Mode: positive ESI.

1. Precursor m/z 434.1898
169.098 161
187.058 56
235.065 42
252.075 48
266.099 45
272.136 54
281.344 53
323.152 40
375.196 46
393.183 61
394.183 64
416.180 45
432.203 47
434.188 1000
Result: Losses from the precursor: H2O to 416.180, C6H10O5 to 272.136. Tentative formulas, best first: C22H26F2N3O4+ (score 0.14, explains 77%). RT = 0.6 min

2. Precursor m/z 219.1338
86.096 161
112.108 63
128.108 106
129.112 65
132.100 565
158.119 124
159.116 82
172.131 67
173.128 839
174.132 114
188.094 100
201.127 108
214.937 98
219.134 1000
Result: Likely formula C9H18N2O4 ([M+H]+, ion C9H19N2O4+). RT = 0.7 min

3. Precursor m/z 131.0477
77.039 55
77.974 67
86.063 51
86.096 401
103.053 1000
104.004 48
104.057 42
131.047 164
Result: Losses from the precursor: CO to 103.053. Small ions: 103.053 C8H7+, 77.039 C6H5+. RT = 0.7 min

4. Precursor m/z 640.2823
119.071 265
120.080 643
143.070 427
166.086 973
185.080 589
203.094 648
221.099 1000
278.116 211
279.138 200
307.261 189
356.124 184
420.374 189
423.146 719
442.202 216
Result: Small ions: 120.080 C8H10N+, 119.071 C5H11O3+. Possible markers: 120.080 (phenylalanine immonium). RT = 0.7 min

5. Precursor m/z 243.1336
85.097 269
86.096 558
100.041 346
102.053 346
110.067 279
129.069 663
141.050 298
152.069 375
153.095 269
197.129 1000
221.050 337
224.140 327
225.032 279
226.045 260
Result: Tentative composition C11H19N2O4+. RT = 0.9 min

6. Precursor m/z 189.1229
84.082 66
84.965 52
86.095 295 <C5H12N+>
87.041 48
100.041 57
101.059 66 <C5H9O2+ (C3H8N2O lost)>
112.087 61
132.100 474
133.104 50
135.116 50
143.118 1000 <C7H15N2O+ (CH2O2 lost)>
165.113 57
167.978 64
189.123 487 <precursor>
Result: Likely formula C8H16N2O3 ([M+H]+, ion C8H17N2O3+). Likely class: Carboxylic acids and derivatives. This scan alone may not settle the call. (p = 0.93). RT = 0.8 min.
Ranked candidates for C8H16N2O3 [M+H]+: Gly-Ile, CCC(C)C(NC(=O)CN)C(=O)O (15%) | something else (85%)

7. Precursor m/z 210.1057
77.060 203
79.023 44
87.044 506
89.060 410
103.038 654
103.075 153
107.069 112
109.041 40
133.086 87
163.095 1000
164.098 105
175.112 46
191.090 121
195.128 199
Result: Small ions: 103.038 C4H7O3+. RT = 0.8 min

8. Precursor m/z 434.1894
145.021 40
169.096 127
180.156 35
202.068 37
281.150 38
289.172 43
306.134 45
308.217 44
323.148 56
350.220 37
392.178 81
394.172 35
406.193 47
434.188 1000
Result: Losses from the precursor: CO to 406.193, C2H2O to 392.178. RT = 0.6 min

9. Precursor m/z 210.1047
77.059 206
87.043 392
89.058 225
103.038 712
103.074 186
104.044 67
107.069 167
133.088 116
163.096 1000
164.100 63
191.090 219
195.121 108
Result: Not annotated. RT = 0.8 min

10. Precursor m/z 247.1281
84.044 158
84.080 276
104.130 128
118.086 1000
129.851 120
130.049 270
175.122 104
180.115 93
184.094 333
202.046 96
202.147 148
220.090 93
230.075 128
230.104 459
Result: Losses from the precursor: C5H7NO3 to 118.086. Small ions: 130.049 C5H8NO3+, 118.086 C5H12NO2+, 84.080 C5H10N+, 84.044 C4H6NO+. Possible markers: 84.080 (lysine or pipecolate immonium), 84.044 (glutamate or glutamine fragment). RT = 0.6 min

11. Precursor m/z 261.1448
84.044 219 <C4H6NO+>
86.095 333
102.054 298 <C4H8NO2+>
132.102 211 <C6H14NO2+>
143.119 209
197.095 135
197.128 796 <C10H17N2O2+ (CH2O2 + H2O lost)>
197.245 125
198.134 142
225.122 188 <C11H17N2O3+ (2 H2O lost)>
242.151 254
243.133 1000 <C11H19N2O4+ (H2O lost)>
244.106 242
244.138 394
Result: Likely formula C11H20N2O5 ([M+H]+, ion C11H21N2O5+). This scan alone may not settle the call. (p = 0.91). RT = 0.9 min.
Ranked candidates for C11H20N2O5 [M+H]+: gamma-Glutamylleucine, CC(C)CC(NC(=O)CCC(N)C(=O)O)C(=O)O (30%) | glutamylisoleucine, CCC(C)C(NC(=O)C(N)CCC(=O)O)C(=O)O (6%) | something else (64%)

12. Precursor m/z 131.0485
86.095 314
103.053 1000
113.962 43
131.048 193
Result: Losses from the precursor: CO to 103.053. RT = 0.6 min

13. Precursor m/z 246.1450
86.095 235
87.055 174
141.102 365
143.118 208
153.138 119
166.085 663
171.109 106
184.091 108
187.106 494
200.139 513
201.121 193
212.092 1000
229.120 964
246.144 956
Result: Composition C10H20N3O4+; not identified further. This scan alone may not settle the call. RT = 0.8 min

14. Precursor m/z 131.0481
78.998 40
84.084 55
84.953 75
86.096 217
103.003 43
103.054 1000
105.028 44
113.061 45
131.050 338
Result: Losses from the precursor: CO to 103.054. Small ions: 103.054 C8H7+. RT = 0.7 min

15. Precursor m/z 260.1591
86.095 215
101.069 94
115.963 109
129.063 179
131.088 112
132.102 455 <C6H14NO2+>
197.041 112
197.129 364 <C10H17N2O2+ (CH5NO2 lost)>
207.093 97
214.143 139
242.148 824 <C11H20N3O3+ (H2O lost)>
243.132 1000 <C11H19N2O4+ (NH3 lost)>
244.135 185
260.160 291 <precursor>
Result: Tentative composition C11H22N3O4+. (p = 0.58). RT = 0.8 min.
Ranked candidates for C11H21N3O4 [M+H]+: CC(C)CC(NC(=O)CCC(N)C(N)=O)C(=O)O (in silico) (11%) | something else (89%)

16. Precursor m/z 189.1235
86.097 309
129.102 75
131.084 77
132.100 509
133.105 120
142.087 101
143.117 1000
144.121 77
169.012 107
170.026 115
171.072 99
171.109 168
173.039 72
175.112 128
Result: Composition C8H17N2O3+; not identified further. This scan alone may not settle the call. RT = 0.8 min

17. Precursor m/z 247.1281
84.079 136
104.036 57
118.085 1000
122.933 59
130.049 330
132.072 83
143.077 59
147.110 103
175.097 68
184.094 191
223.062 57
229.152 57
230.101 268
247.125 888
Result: Losses from the precursor: NH3 to 230.101, C5H7NO3 to 118.085. Small ions: 130.049 C5H8NO3+, 118.085 C5H12NO2+. RT = 0.6 min

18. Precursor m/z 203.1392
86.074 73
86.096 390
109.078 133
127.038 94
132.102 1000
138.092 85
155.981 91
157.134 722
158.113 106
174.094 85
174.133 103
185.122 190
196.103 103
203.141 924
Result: Losses from the precursor: CH2O2 to 157.134. Tentative formulas, best first: C9H19N2O3+ (score 0.69, explains 43%). Top candidate: [M+H]+ of C9H18N2O3. Under C9H19N2O3+: fragment formulas: 157.134 C8H17N2O+, 132.102 C6H14NO2+, 86.096 C5H12N+. RT = 0.8 min

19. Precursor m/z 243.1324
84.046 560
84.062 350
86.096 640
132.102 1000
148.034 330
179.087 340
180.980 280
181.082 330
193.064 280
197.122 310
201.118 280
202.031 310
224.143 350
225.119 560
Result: Composition C11H19N2O4+; not identified further. This scan alone may not settle the call. RT = 0.9 min

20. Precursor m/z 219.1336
86.097 364 <C5H12N+>
111.038 63
132.080 85
132.102 846 <C6H14NO2+ (C3H5NO2 lost)>
153.048 57
153.101 53 <C8H13N2O+ (CH6O3 lost)>
158.123 63
167.031 57
173.128 844 <C8H17N2O2+ (CH2O2 lost)>
195.089 69
197.111 53
201.123 407 <C9H17N2O3+ (H2O lost)>
203.086 55
219.134 1000 <precursor>
Result: Tentatively Serylleucine, CC(C)CC(NC(=O)C(N)CO)C(=O)O or a related isomer (C9H18N2O4, [M+H]+). (p = 0.68). RT = 0.7 min.
Ranked candidates for C9H18N2O4 [M+H]+: Serylleucine, CC(C)CC(NC(=O)C(N)CO)C(=O)O (68%) | Ser-Ile, CCC(C)C(NC(=O)C(N)CO)C(=O)O (5%) | something else (27%)

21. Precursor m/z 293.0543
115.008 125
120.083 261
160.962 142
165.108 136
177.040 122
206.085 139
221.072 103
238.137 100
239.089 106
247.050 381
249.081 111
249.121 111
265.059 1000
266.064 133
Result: Tentative composition C16H9N2O4+. This scan alone may not settle the call. RT = 0.8 min

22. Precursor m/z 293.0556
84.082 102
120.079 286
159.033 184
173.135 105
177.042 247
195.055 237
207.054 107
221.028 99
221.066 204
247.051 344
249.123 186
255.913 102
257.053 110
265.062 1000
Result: Tentative composition C16H9N2O4+. This scan alone may not settle the call. RT = 0.9 min

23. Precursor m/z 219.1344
86.096 225 <C5H12N+>
101.002 35
107.047 41
127.130 48
132.101 373 <C6H14NO2+ (C3H5NO2 lost)>
133.109 81
136.064 55 <C7H8N2O+•>
173.107 65
173.128 478 <C8H17N2O2+ (CH2O2 lost)>
174.084 36
189.094 48
201.125 168
213.970 34
219.133 1000 <precursor>
Result: Likely formula C9H18N2O4 ([M+H]+, ion C9H19N2O4+). Likely class: Carboxylic acids and derivatives. This scan alone may not settle the call. (p = 0.90). RT = 0.8 min.
Ranked candidates for C9H18N2O4 [M+H]+: Serylleucine, CC(C)CC(NC(=O)C(N)CO)C(=O)O (35%) | CC(C)CC(NC(=O)C(O)CN)C(=O)O (7%) | Ser-Ile, CCC(C)C(NC(=O)C(N)CO)C(=O)O (3%) | something else (55%)

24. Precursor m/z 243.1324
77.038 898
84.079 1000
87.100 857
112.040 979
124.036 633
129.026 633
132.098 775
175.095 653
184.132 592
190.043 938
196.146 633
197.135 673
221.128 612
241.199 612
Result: Tentative composition C11H19N2O4+. This scan alone may not settle the call. RT = 0.8 min

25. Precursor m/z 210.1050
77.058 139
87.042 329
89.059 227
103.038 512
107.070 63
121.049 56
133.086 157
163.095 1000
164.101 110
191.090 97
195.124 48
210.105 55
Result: Unassigned. RT = 0.8 min

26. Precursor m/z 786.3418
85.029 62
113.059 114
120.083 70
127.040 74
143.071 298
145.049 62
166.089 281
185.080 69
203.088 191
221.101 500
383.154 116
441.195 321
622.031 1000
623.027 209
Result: Small ions: 127.040 C6H7O3+, 85.029 C4H5O2+. RT = 0.7 min

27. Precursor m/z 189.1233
75.055 70 <C2H7N2O+>
84.081 60 <C5H10N+>
84.958 51
86.095 242
96.076 47
118.087 66
132.101 744 <C6H14NO2+ (C2H3NO lost)>
143.117 1000 <C7H15N2O+ (CH2O2 lost)>
147.112 47 <C6H15N2O2+ (C2H2O lost)>
166.045 47
171.118 59
189.122 555 <precursor>
Result: Likely formula C8H16N2O3 ([M+H]+, ion C8H17N2O3+). This scan alone may not settle the call. (p = 0.93). RT = 0.8 min.
Ranked candidates for C8H16N2O3 [M+H]+: Gly-Ile, CCC(C)C(NC(=O)CN)C(=O)O (15%) | something else (85%)

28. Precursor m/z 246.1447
86.096 194 <C5H12N+>
87.057 181
124.039 216 <C6H6NO2+>
141.105 187
161.098 142
166.086 571 <C9H12NO2+ (CH8N2O2 lost)>
167.093 165 <C9H13NO2+•>
171.112 235 <C8H15N2O2+ (C2H5NO2 lost)>
187.099 245
198.127 142
201.128 168
212.089 403
228.133 181 <C10H18N3O3+ (H2O lost)>
229.116 1000 <C10H17N2O4+ (NH3 lost)>
Result: Likely formula C10H19N3O4 ([M+H]+, ion C10H20N3O4+). Likely class: Carboxylic acids and derivatives. (p = 0.76). RT = 0.8 min.
Ranked candidates for C10H19N3O4 [M+H]+: Asparaginyl-Isoleucine, CCC(C)C(NC(=O)C(N)CC(N)=O)C(=O)O (42%) | CCC(C)(CNC(=O)C(N)CC(N)=O)C(=O)O (8%) | something else (50%)

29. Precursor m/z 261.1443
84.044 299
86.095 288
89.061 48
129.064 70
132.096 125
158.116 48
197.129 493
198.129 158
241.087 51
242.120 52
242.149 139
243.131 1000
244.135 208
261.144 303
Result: Composition C11H21N2O5+; not identified further. This scan alone may not settle the call. RT = 0.9 min

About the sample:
Organism or sample type: Homo sapiens
Instrument: maXis impact HD
Sample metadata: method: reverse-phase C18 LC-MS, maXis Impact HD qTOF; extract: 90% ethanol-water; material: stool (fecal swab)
Data set: American Gut Phase 1 - Metabolomics
Keywords: human, stool, fecal, metabolome
